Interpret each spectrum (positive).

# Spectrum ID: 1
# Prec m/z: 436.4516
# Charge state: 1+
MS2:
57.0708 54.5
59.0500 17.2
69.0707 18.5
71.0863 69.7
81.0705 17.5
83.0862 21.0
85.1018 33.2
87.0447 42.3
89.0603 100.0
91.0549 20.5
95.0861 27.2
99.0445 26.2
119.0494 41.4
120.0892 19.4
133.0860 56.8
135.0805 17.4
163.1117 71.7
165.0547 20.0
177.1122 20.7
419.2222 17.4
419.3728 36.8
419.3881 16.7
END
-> Low-mass fragments fit 99.0445 C5H7O2+, 95.0861 C7H11+, 91.0549 C7H7+, 89.0603 C4H9O2+, 87.0447 C4H7O2+, 85.1018 C6H13+, 83.0862 C6H11+, 81.0705 C6H9+, 71.0863 C5H11+, 69.0707 C5H9+. Often a marker: 91.0549 (benzyl or tropylium), 89.0603 (polyethylene glycol unit); isomers are possible. CE 25.

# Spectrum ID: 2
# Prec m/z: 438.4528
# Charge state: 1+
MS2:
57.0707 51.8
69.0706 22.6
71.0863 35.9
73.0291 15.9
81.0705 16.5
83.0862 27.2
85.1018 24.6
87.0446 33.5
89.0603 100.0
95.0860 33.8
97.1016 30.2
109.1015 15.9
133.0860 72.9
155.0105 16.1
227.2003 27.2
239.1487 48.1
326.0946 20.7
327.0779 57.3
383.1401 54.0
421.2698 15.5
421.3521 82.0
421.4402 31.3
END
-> Low-mass fragments fit 109.1015 C8H13+, 97.1016 C7H13+, 95.0860 C7H11+, 89.0603 C4H9O2+, 87.0446 C4H7O2+, 85.1018 C6H13+, 83.0862 C6H11+, 81.0705 C6H9+, 73.0291 C3H5O2+, 71.0863 C5H11+, 69.0706 C5H9+, 57.0707 C4H9+. Often a marker: 89.0603 (polyethylene glycol unit); isomers are possible. CE 25.

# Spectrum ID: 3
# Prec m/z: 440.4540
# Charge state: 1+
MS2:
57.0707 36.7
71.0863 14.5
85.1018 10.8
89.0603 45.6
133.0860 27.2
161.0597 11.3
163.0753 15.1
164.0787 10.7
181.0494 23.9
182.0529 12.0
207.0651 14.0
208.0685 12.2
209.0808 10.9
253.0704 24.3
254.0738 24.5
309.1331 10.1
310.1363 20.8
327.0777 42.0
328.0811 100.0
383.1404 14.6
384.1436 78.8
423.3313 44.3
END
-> Low-mass fragments fit 89.0603 C4H9O2+, 85.1018 C6H13+, 71.0863 C5H11+, 57.0707 C4H9+. Often a marker: 89.0603 (polyethylene glycol unit); isomers are possible. CE 25.

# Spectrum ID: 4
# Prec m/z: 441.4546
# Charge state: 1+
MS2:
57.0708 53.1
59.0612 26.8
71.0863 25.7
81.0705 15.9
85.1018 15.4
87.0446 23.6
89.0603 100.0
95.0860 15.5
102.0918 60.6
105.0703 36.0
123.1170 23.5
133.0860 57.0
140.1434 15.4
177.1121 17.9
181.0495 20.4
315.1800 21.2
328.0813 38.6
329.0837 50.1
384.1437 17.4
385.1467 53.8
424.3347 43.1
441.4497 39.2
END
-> Low-mass fragments fit 105.0703 C8H9+, 102.0918 C5H12NO+, 95.0860 C7H11+, 89.0603 C4H9O2+, 87.0446 C4H7O2+, 85.1018 C6H13+, 81.0705 C6H9+, 71.0863 C5H11+, 59.0612 C2H7N2+. Often a marker: 89.0603 (polyethylene glycol unit); isomers are possible. CE 25.

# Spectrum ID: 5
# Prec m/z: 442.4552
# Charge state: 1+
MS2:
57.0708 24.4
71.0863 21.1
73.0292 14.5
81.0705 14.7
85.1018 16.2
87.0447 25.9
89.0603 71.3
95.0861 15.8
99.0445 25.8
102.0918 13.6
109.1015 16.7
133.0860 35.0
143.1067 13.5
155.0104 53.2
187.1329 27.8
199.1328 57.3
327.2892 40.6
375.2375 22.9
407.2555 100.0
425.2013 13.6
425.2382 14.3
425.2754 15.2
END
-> Low-mass fragments fit 109.1015 C8H13+, 102.0918 C5H12NO+, 99.0445 C5H7O2+, 95.0861 C7H11+, 89.0603 C4H9O2+, 87.0447 C4H7O2+, 85.1018 C6H13+, 81.0705 C6H9+, 73.0292 C3H5O2+, 71.0863 C5H11+. Often a marker: 89.0603 (polyethylene glycol unit); isomers are possible. CE 25.

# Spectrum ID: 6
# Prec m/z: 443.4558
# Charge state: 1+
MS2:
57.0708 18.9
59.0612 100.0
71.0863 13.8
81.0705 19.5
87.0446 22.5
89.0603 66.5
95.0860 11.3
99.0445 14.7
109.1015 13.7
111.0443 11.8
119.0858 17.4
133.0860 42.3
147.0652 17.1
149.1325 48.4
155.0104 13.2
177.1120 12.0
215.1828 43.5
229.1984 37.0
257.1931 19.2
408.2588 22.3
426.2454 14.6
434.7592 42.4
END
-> Low-mass fragments fit 111.0443 C6H7O2+, 109.1015 C8H13+, 99.0445 C5H7O2+, 95.0860 C7H11+, 89.0603 C4H9O2+, 87.0446 C4H7O2+, 81.0705 C6H9+, 71.0863 C5H11+, 59.0612 C2H7N2+. Often a marker: 89.0603 (polyethylene glycol unit); isomers are possible. CE 25.

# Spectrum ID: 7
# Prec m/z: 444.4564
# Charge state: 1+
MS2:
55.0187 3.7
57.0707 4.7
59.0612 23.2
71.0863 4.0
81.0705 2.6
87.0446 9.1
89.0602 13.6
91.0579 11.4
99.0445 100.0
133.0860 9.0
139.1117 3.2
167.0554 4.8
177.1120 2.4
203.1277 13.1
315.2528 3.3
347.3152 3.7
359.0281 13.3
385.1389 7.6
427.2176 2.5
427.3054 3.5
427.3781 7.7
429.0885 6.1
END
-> Low-mass fragments fit 99.0445 C5H7O2+, 89.0602 C4H9O2+, 87.0446 C4H7O2+, 59.0612 C2H7N2+. CE 25.

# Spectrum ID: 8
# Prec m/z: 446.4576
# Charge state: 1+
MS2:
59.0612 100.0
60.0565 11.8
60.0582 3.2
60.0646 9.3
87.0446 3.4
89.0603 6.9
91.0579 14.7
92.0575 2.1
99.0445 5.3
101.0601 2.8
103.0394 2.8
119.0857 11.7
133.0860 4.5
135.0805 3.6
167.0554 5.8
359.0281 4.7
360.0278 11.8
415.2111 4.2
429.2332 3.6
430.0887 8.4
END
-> Low-mass fragments fit 99.0445 C5H7O2+, 89.0603 C4H9O2+, 59.0612 C2H7N2+. CE 25.

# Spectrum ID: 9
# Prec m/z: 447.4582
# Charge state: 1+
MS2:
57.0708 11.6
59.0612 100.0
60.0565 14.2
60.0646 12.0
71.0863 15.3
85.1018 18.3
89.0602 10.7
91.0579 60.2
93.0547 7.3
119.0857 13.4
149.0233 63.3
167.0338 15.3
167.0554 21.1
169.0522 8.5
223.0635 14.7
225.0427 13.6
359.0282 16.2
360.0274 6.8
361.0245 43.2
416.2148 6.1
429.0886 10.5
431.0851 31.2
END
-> Low-mass fragments fit 169.0522 C9H5N4+, 89.0602 C4H9O2+, 85.1018 C6H13+, 71.0863 C5H11+, 59.0612 C2H7N2+. CE 25.

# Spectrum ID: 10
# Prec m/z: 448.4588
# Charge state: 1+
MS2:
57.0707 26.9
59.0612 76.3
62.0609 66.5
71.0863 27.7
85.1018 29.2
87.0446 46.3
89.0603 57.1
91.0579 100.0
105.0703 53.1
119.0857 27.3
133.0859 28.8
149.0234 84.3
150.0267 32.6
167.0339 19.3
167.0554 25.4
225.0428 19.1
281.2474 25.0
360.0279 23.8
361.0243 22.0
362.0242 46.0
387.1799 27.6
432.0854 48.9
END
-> Low-mass fragments fit 105.0703 C8H9+, 89.0603 C4H9O2+, 87.0446 C4H7O2+, 85.1018 C6H13+, 71.0863 C5H11+, 62.0609 C2H8NO+, 59.0612 C2H7N2+, 57.0707 C4H9+. Often a marker: 89.0603 (polyethylene glycol unit); isomers are possible. CE 25.

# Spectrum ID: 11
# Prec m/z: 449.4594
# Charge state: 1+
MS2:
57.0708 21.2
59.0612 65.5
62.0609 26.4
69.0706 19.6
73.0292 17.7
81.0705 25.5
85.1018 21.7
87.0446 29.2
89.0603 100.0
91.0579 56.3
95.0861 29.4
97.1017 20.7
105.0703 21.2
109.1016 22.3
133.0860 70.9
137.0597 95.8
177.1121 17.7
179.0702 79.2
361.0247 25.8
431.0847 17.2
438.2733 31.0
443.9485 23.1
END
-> Low-mass fragments fit 109.1016 C8H13+, 105.0703 C8H9+, 97.1017 C7H13+, 95.0861 C7H11+, 89.0603 C4H9O2+, 87.0446 C4H7O2+, 85.1018 C6H13+, 81.0705 C6H9+, 73.0292 C3H5O2+, 69.0706 C5H9+, 62.0609 C2H8NO+, 59.0612 C2H7N2+. Often a marker: 89.0603 (polyethylene glycol unit); isomers are possible. CE 25.

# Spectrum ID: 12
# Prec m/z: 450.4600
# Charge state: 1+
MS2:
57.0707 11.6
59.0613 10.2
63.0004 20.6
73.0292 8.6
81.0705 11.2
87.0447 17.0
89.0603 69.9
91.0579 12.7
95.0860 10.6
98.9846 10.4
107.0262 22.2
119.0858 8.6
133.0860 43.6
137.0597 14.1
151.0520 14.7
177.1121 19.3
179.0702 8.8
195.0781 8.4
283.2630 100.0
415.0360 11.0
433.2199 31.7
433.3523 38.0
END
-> Low-mass fragments fit 95.0860 C7H11+, 89.0603 C4H9O2+, 87.0447 C4H7O2+, 81.0705 C6H9+, 73.0292 C3H5O2+, 59.0613 C2H7N2+, 57.0707 C4H9+. Often a marker: 89.0603 (polyethylene glycol unit); isomers are possible. CE 25.

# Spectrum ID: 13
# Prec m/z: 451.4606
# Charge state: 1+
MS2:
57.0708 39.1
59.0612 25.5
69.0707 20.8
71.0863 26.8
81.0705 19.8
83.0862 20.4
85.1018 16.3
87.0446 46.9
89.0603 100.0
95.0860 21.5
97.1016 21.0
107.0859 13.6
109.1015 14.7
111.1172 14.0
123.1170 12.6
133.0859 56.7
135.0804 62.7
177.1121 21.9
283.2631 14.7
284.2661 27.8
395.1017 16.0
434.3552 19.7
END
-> Low-mass fragments fit 111.1172 C8H15+, 109.1015 C8H13+, 107.0859 C8H11+, 97.1016 C7H13+, 95.0860 C7H11+, 89.0603 C4H9O2+, 87.0446 C4H7O2+, 85.1018 C6H13+, 83.0862 C6H11+, 81.0705 C6H9+, 71.0863 C5H11+, 69.0707 C5H9+, 59.0612 C2H7N2+, 57.0708 C4H9+. Often a marker: 89.0603 (polyethylene glycol unit); isomers are possible. CE 25.

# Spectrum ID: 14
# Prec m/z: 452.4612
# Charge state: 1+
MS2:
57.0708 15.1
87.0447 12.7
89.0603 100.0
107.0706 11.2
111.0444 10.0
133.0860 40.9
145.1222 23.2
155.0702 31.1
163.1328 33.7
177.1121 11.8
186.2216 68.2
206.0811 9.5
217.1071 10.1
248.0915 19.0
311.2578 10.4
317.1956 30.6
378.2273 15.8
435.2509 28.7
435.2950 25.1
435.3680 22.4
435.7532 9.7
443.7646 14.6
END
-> Low-mass fragments fit 111.0444 C6H7O2+, 107.0706 C4H11O3+, 89.0603 C4H9O2+, 87.0447 C4H7O2+. Often a marker: 89.0603 (polyethylene glycol unit); isomers are possible. CE 25.

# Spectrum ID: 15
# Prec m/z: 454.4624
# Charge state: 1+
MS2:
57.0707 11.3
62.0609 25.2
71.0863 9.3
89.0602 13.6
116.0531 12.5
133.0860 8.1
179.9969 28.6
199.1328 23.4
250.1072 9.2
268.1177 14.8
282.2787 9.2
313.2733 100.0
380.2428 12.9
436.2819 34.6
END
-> Best ion formula, uncertain: C29H60NO2+. CE 25.

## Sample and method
Sample origin: Mus musculus
MS platform: Thermo Q Exactive Plus Orbitrap
Study design: Mice were orally gavaged weekly for 12 weeks with 50 nm nanoplastic or 500 nm microplastic polystyrene particles, or PBS as control. Liver lipidomics was used to assess changes in hepatic lipid metabolism after particle ingestion.
This injection: material: liver; treatment: vehicle (PBS); time: 12 weeks; condition: PBS; chromatography: None (Direct infusion)
Data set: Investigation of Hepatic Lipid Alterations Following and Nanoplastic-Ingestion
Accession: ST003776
